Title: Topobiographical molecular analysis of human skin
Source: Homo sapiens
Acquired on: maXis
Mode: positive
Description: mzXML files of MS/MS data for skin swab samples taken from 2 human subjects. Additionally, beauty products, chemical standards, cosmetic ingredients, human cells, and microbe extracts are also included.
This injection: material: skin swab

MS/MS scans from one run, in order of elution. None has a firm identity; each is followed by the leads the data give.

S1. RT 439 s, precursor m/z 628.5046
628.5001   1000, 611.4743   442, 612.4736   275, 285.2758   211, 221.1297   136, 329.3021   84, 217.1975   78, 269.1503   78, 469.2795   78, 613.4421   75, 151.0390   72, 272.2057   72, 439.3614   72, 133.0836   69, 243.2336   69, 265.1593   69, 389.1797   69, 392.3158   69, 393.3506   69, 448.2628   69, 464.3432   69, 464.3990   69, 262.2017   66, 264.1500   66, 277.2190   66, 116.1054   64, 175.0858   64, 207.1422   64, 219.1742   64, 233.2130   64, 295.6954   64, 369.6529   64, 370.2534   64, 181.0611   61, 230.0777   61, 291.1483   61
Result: Best ion formula, uncertain: C32H70NO10+. This scan alone may not settle the call.

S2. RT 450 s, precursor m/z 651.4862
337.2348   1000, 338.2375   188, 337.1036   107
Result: Best ion formula, uncertain: C36H68NaO8+. This scan alone may not settle the call.

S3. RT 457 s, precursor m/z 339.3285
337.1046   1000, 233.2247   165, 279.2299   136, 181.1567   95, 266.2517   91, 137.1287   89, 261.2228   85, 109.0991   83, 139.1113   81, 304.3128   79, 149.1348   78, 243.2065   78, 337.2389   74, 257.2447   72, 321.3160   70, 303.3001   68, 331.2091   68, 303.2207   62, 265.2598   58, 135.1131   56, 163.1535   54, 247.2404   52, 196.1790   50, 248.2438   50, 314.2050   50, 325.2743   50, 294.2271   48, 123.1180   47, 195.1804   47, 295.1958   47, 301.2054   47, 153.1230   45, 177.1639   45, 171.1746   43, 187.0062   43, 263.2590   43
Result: Best ion formula, uncertain: C22H43O2+. This scan alone may not settle the call. Some main peaks are unassigned, so the spectrum may be mixed.

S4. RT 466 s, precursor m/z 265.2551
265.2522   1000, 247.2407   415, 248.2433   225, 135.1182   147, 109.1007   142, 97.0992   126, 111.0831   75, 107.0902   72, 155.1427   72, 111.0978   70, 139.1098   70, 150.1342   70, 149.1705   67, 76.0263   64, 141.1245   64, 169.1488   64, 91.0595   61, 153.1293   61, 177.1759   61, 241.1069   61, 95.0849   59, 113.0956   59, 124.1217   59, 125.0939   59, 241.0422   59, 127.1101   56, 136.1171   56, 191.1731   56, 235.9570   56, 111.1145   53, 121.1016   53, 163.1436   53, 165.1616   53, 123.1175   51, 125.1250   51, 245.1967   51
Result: Best ion formula, uncertain: C18H33O+.

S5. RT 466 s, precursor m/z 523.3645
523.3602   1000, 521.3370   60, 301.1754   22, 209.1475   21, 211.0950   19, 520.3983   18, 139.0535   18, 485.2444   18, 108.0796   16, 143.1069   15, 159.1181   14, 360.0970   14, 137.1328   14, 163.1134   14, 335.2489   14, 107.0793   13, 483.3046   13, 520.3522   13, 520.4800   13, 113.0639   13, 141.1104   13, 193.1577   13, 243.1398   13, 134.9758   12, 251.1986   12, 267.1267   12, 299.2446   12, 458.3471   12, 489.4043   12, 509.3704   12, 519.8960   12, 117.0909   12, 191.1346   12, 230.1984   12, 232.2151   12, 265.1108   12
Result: Best ion formula, uncertain: C28H52NaO7+. This ion alone may not settle the call.

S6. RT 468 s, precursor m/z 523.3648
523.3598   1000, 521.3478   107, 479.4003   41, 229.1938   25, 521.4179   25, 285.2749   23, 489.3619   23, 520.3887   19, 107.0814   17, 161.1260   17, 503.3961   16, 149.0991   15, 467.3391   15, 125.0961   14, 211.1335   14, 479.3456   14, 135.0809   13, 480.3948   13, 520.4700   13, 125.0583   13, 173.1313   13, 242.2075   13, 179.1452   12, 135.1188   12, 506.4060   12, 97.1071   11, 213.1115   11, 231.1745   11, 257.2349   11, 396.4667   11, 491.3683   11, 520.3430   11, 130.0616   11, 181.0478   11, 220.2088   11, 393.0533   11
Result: Best ion formula, uncertain: C28H52NaO7+. This ion alone may not settle the call.

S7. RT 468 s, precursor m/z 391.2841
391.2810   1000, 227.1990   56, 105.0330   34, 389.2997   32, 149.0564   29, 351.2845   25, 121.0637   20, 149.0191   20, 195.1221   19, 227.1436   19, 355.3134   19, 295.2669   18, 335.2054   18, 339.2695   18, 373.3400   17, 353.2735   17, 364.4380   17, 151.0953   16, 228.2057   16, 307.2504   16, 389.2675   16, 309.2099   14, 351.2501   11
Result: Best ion formula, uncertain: C22H40NaO4+. This ion alone may not settle the call.

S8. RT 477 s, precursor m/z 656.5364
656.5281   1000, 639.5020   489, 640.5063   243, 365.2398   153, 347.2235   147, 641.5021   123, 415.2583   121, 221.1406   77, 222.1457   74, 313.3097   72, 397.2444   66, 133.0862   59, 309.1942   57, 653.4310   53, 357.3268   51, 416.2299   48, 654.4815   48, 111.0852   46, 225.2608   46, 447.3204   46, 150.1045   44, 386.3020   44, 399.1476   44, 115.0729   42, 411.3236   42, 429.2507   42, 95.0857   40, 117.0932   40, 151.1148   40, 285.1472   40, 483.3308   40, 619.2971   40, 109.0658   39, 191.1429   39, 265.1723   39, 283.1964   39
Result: Best ion formula, uncertain: C34H74NO10+. This scan alone may not settle the call.

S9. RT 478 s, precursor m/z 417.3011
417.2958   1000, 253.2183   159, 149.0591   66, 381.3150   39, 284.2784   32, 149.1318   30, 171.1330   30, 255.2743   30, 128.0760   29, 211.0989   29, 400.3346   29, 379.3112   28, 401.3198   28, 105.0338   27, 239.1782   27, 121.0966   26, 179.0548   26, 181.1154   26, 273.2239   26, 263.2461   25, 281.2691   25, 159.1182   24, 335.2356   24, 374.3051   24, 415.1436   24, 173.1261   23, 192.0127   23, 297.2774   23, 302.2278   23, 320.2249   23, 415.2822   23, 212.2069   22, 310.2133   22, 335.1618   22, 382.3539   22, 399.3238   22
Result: Best ion formula, uncertain: C24H42NaO4+. This ion alone may not settle the call.

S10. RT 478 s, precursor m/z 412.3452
141.0912   1000 "C8H13O2+", 142.0944   279, 377.3053   259 "C24H41O3+ loss of H2O + NH3", 123.0811   186 "C8H11O+", 237.2213   183 "C16H29O+ loss of C8H17NO3", 395.3117   134 "C24H43O4+ loss of NH3", 97.0659   128 "C6H9O+", 219.2097   122 "C16H27+ loss of C8H19NO4", 369.1886   108, 110.1066   84, 148.1136   81, 227.1826   78, 95.0877   76, 393.3390   76, 109.1053   73, 129.0726   73, 147.1207   73, 159.0993   70 "C8H15O3+", 159.1154   70 "C12H15+", 175.1093   70 "C12H15O+", 231.1771   70, 287.2700   70 "C21H35+ loss of C3H11NO4", 157.0991   67 "C12H13+", 191.1815   67, 202.1334   67, 237.8547   67, 261.0987   67, 383.2443   67, 248.2702   64, 329.1750   64, 143.1087   61, 176.1189   61, 233.2253   61 "C17H29+ loss of C7H17NO4", 249.1827   61, 283.2166   61, 370.1848   61
Result: Best ion formula, uncertain: C24H46NO4+. This scan alone may not settle the call.

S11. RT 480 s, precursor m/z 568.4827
568.4780   1000 "C30H66NO8+ precursor", 551.4508   982 "C30H63O8+ loss of NH3", 552.4519   309, 327.2009   172 "C14H31O8+", 221.1348   167 "C10H21O5+", 357.3343   165, 177.1125   160, 133.0860   155, 265.1668   117, 565.4970   92, 313.3100   87, 553.4636   87, 566.4312   77, 128.0692   65, 209.1194   65, 249.1732   65, 408.2967   65, 225.1133   62, 524.4216   62, 110.1024   60, 117.0931   60, 125.1317   60 "C9H17+", 134.0869   57, 194.1234   57, 198.1025   57, 223.1337   57, 283.1844   57, 299.2499   57, 302.0203   57, 328.2056   57, 515.2999   57, 527.9839   57, 95.0470   55 "C6H7O+", 191.1621   55 "C10H23O3+", 195.1165   55 "C15H15+", 269.2823   55 "C18H37O+"
Result: Tentatively CCCCCCCCCCCCCCCCOCCOCCOCCOCCOCCOCCOCCO or a related isomer (C30H62O8, [M+NH4]+). This scan alone may not settle the call.
Structure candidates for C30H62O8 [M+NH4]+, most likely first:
CCCCCCCCCCCCCCCCOCCOCCOCCOCCOCCOCCOCCO 55%
none of these 45%

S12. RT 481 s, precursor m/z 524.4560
507.4248   1000 "C28H59O7+ loss of NH3", 508.4275   389, 524.4515   287 "C28H62NO7+ precursor", 283.1747   173 "C12H27O7+", 133.0856   136, 313.3072   108, 177.1109   75, 509.4323   65, 357.3332   57, 269.2847   41 "C18H37O+"
Result: Tentatively CCCCCCCCCCCCCCCCOCCOCCOCCOCCOCCOCCO or a related isomer (C28H58O7, [M+NH4]+). Likely class: Organooxygen compounds.
Structure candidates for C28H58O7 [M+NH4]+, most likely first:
CCCCCCCCCCCCCCCCOCCOCCOCCOCCOCCOCCO 51%
none of these 49%

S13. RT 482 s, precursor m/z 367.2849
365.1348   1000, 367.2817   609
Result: The ion is C20H40NaO4+. This ion alone may not settle the call. Some main peaks are unassigned, so the spectrum may be mixed.

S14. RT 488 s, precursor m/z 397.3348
379.3192   1000 "C24H43O3+ loss of H2O", 219.2063   627, 125.0946   471 "C8H13O+", 237.2198   455 "C16H29O+ loss of C8H16O3", 361.3117   353 "C24H41O2+ loss of 2 H2O", 255.2295   263 "C16H31O2+ loss of C8H14O2", 380.3241   192, 143.1072   177 "C8H15O2+", 121.0973   153, 149.1329   153 "C11H17+", 395.3660   153, 235.2023   141 "C16H27O+ loss of C8H18O3", 163.1484   125 "C12H19+", 362.3076   118, 395.3214   118, 107.0842   114 "C8H11+", 123.0827   106, 195.2193   102, 145.1009   98 "C11H13+", 247.2372   98, 322.3133   98, 115.0729   94 "C6H11O2+", 288.9980   94, 157.1182   90, 249.2579   90 "C18H33+ loss of C6H12O4", 281.2390   90, 115.9277   86, 161.0099   86, 177.1653   86, 181.1538   86, 289.2820   86, 348.8848   86, 354.2834   86, 97.0620   82, 111.0797   82 "C7H11O+", 131.0841   82 "C10H11+"
Result: Best ion formula, uncertain: C24H45O4+.

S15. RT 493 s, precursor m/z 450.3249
267.2319   1000 "C17H31O2+ loss of C9H13NO3", 149.0596   850 "C9H9O2+", 105.0328   240 "C7H5O+", 268.2357   119, 150.0644   113, 223.2024   64 "C15H27O+", 211.0938   48 "C11H15O4+", 99.0457   44
Result: Ion C26H44NO5+, likely [M+NH4]+ of C26H40O5; structure open.
